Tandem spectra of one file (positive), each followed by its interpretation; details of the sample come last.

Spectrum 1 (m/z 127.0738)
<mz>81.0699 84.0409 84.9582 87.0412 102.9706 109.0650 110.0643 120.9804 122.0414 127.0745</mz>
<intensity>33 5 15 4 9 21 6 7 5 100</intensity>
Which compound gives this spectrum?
Fragments with one fitting formula: 109.0650 C7H9O+, 81.0699 C6H9+. Observed at 34 s.

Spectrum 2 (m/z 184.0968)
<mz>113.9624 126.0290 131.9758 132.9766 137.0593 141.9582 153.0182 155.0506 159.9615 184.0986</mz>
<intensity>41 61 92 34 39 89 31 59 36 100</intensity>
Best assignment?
Ion formula probably C9H14NO3+. This ion alone may not settle the call. Observed at 36 s.

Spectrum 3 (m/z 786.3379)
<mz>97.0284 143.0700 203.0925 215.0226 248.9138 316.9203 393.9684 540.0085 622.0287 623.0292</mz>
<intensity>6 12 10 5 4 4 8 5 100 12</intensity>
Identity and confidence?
Fragments with one fitting formula: 143.0700 C7H11O3+, 97.0284 C5H5O2+. Observed at 40 s.

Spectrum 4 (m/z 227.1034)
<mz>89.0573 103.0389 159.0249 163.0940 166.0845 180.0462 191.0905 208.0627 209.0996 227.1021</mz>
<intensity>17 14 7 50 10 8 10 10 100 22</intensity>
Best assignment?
Ion formula probably C10H15N2O4+. A better scan would help confirm this. Some main peaks are unassigned, so the spectrum may be mixed. Observed at 46 s.

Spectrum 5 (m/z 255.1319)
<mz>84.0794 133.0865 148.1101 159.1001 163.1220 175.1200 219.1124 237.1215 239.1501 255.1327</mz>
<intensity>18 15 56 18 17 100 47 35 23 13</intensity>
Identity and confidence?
Tentatively pyrraline, NC(CCCCn1c(C=O)ccc1CO)C(=O)O (C12H18N2O4, [M+H]+). Observed at 72 s.
Peaks:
- 84.0794 C5H10N+
- 133.0865 C9H11N+•
- 148.1101 C10H14N+
- 159.1001 C8H15O3+
- 163.1220 C10H15N2+
- 219.1124 C12H15N2O2+
- 237.1215 C12H17N2O3+
- 255.1327 precursor
Candidates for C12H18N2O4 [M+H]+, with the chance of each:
- pyrraline, NC(CCCCn1c(C=O)ccc1CO)C(=O)O: 62%
- not listed: 38%

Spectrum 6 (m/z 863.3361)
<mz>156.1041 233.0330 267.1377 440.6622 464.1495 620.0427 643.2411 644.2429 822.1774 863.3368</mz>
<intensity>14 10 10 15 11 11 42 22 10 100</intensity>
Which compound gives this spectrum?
Ion C33H60NaO24+, likely [M+Na]+ of C33H60O24; structure open. This ion alone may not settle the call. Observed at 114 s.
Peaks:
- 267.1377 C18H19O2+
- 863.3368 precursor

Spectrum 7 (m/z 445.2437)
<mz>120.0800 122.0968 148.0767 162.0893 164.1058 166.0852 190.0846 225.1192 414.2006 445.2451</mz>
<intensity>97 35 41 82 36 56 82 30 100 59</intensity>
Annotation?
Ion formula probably C23H33N4O5+. Observed at 116 s.
Peaks:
- 120.0800 C8H10N+
- 122.0968 C8H12N+
- 164.1058 C10H14NO+
- 166.0852 C9H12NO2+
- 190.0846 C11H12NO2+
- 225.1192 C6H17N4O5+
- 414.2006 C22H28N3O5+
- 445.2451 precursor
Candidates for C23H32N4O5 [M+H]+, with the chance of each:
- Radiosumin B, CNC1C=CC(=CC(NC(C)=O)C(=O)NC(C=C2C=CC(NC(C)=O)CC2)C(=O)O)CC1: 35%
- not listed: 65%

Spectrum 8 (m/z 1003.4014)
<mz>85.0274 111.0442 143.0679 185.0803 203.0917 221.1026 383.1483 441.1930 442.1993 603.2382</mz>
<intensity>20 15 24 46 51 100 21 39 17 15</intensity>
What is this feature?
Fragments with one fitting formula: 111.0442 C6H7O2+, 85.0274 C4H5O2+. Observed at 117 s.

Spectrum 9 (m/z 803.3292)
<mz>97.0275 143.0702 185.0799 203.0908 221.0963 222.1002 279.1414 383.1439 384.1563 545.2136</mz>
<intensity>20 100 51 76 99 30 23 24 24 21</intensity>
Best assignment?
Fragments with one fitting formula: 143.0702 C7H11O3+. Observed at 126 s.

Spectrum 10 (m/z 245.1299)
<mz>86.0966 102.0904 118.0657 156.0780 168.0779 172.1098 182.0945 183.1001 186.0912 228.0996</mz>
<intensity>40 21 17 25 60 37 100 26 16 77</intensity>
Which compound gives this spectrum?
Fragments with one fitting formula: 86.0966 C5H12N+. Possible markers: 86.0966 (leucine or isoleucine immonium). Observed at 145 s.

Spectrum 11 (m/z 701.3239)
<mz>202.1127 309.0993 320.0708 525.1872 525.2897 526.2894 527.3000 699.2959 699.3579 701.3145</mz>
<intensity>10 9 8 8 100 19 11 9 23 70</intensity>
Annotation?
Mass differences fit C6H8O6 to 525.2897. Observed at 161 s.

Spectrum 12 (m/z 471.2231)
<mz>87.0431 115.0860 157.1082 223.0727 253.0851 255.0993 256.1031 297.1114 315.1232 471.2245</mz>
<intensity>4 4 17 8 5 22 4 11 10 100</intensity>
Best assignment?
Ion C24H31N4O6+, likely [M+H]+ of C24H30N4O6; structure open. A better scan would help confirm this. Observed at 180 s.
Peaks:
- 87.0431 C4H7O2+
- 115.0860 C5H11N2O+
- 157.1082 C6H13N4O+
- 253.0851 C16H13O3+
- 255.0993 C16H15O3+
- 297.1114 C18H17O4+
- 471.2245 precursor

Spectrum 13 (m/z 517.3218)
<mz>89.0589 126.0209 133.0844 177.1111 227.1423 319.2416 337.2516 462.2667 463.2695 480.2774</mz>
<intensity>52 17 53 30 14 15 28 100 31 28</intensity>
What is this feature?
Fragments with one fitting formula: 89.0589 C4H9O2+. Possible markers: 89.0589 (polyethylene glycol unit). Observed at 228 s.

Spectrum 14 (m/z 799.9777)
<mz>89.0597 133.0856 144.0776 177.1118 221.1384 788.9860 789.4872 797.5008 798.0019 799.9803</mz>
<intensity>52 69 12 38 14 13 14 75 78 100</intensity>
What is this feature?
Fragments with one fitting formula: 89.0597 C4H9O2+. Possible markers: 89.0597 (polyethylene glycol unit). Observed at 229 s.

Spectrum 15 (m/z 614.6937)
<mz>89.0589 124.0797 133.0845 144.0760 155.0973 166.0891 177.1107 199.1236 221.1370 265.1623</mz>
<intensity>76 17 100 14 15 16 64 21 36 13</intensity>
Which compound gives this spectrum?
Fragments with one fitting formula: 89.0589 C4H9O2+. Possible markers: 89.0589 (polyethylene glycol unit). Observed at 236 s.

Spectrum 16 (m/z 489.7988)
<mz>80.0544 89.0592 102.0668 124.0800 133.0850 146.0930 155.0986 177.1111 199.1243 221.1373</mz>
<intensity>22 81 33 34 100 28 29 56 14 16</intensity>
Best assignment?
Fragments with one fitting formula: 89.0592 C4H9O2+. Possible markers: 89.0592 (polyethylene glycol unit). Observed at 239 s.

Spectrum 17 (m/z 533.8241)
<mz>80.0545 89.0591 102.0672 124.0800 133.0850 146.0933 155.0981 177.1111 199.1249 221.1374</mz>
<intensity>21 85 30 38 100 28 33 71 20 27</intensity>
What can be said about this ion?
Fragments with one fitting formula: 89.0591 C4H9O2+. Possible markers: 89.0591 (polyethylene glycol unit). Observed at 243 s.

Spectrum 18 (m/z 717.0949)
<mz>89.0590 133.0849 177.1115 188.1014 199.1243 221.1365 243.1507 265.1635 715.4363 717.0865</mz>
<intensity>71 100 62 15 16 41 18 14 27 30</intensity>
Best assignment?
Fragments with one fitting formula: 89.0590 C4H9O2+. Possible markers: 89.0590 (polyethylene glycol unit). Observed at 243 s.

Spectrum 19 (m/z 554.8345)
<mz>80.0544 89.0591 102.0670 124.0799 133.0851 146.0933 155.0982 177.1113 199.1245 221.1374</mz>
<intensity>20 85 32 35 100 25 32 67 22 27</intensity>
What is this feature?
Fragments with one fitting formula: 89.0591 C4H9O2+. Possible markers: 89.0591 (polyethylene glycol unit). Observed at 245 s.

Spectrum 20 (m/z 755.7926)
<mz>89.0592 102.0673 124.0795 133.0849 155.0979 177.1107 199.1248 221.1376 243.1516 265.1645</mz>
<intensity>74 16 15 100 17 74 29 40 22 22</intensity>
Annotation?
Fragments with one fitting formula: 89.0592 C4H9O2+. Possible markers: 89.0592 (polyethylene glycol unit). Observed at 245 s.

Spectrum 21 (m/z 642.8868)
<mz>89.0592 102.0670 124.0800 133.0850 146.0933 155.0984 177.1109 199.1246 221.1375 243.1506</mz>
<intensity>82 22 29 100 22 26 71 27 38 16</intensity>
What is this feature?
Fragments with one fitting formula: 89.0592 C4H9O2+. Possible markers: 89.0592 (polyethylene glycol unit). Observed at 250 s.

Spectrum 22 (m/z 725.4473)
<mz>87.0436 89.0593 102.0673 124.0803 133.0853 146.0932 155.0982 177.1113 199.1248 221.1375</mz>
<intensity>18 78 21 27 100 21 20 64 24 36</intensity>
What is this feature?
Fragments with one fitting formula: 89.0593 C4H9O2+, 87.0436 C4H7O2+. Possible markers: 89.0593 (polyethylene glycol unit). Observed at 255 s.

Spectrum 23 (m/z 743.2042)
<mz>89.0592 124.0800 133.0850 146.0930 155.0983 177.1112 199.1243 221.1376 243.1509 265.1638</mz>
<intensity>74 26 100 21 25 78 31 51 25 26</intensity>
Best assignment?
Fragments with one fitting formula: 89.0592 C4H9O2+. Possible markers: 89.0592 (polyethylene glycol unit). Observed at 256 s.

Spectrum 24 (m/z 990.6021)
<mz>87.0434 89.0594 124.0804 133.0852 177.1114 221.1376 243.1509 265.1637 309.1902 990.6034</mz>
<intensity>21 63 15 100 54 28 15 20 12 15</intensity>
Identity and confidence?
Fragments with one fitting formula: 89.0594 C4H9O2+, 87.0434 C4H7O2+. Possible markers: 89.0594 (polyethylene glycol unit). Observed at 256 s.

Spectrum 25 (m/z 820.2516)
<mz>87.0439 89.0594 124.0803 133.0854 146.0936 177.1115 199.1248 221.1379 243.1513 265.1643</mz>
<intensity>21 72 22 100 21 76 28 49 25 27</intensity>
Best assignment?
Ion formula C34H46NO22+; adduct and structure open. A better scan would help confirm this. Observed at 259 s.
Peaks:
- 87.0439 C4H7O2+
- 89.0594 C4H9O2+
- 133.0854 C6H13O3+
- 221.1379 C10H21O5+
- 265.1643 C12H25O6+

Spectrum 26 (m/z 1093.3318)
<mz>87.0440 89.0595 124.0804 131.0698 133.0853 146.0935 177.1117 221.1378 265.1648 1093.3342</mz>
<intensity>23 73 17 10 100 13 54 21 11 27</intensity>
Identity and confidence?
Fragments with one fitting formula: 89.0595 C4H9O2+, 87.0440 C4H7O2+. Possible markers: 89.0595 (polyethylene glycol unit). Observed at 259 s.

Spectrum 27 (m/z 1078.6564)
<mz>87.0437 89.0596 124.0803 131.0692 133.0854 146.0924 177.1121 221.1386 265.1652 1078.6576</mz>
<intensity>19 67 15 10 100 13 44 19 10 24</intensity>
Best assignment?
Ion formula probably C47H100NO25+. Observed at 260 s.
Peaks:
- 87.0437 C4H7O2+
- 89.0596 C4H9O2+
- 131.0692 C6H11O3+
- 133.0854 C6H13O3+
- 221.1386 C10H21O5+
- 1078.6576 precursor

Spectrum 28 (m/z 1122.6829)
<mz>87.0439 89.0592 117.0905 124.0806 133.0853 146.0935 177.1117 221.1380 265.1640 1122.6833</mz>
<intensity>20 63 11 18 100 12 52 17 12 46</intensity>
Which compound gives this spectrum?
Fragments with one fitting formula: 89.0592 C4H9O2+, 87.0439 C4H7O2+. Possible markers: 89.0592 (polyethylene glycol unit). Observed at 260 s.

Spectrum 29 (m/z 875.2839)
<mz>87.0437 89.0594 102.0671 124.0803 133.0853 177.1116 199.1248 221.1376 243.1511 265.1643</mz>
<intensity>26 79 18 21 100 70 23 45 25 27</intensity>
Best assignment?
Fragments with one fitting formula: 89.0594 C4H9O2+, 87.0437 C4H7O2+. Possible markers: 89.0594 (polyethylene glycol unit). Observed at 262 s.

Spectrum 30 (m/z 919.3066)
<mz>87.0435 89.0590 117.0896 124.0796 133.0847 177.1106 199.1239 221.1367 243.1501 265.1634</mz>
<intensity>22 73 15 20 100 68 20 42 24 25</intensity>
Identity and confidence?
Fragments with one fitting formula: 89.0590 C4H9O2+, 87.0435 C4H7O2+. Possible markers: 89.0590 (polyethylene glycol unit). Observed at 264 s.

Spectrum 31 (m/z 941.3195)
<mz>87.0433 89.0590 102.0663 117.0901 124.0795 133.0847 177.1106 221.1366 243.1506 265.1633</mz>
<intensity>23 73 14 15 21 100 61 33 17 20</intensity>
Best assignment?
Fragments with one fitting formula: 89.0590 C4H9O2+, 87.0433 C4H7O2+. Possible markers: 89.0590 (polyethylene glycol unit). Observed at 264 s.

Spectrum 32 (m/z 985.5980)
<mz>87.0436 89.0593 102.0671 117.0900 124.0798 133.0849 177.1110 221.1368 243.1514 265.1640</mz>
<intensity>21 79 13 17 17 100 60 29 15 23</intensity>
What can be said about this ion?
Fragments with one fitting formula: 89.0593 C4H9O2+, 87.0436 C4H7O2+. Possible markers: 89.0593 (polyethylene glycol unit). Observed at 266 s.

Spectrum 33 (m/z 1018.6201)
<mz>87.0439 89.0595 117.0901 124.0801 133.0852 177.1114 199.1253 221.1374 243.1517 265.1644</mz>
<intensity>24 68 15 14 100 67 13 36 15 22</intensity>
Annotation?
Fragments with one fitting formula: 89.0595 C4H9O2+, 87.0439 C4H7O2+. Possible markers: 89.0595 (polyethylene glycol unit). Observed at 267 s.

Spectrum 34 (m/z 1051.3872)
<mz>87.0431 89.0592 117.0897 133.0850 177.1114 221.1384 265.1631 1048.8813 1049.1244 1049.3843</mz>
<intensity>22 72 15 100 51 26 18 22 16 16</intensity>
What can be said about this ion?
Fragments with one fitting formula: 89.0592 C4H9O2+, 87.0431 C4H7O2+. Possible markers: 89.0592 (polyethylene glycol unit). Observed at 268 s.

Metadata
Organism: Homo sapiens
Acquired on: maXis
Study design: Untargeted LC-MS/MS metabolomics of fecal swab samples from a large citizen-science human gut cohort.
Clinical group: unhealthy (not otherwise specified)
Extract: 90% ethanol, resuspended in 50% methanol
Material: feces
Project: AmericanGut3K dataset
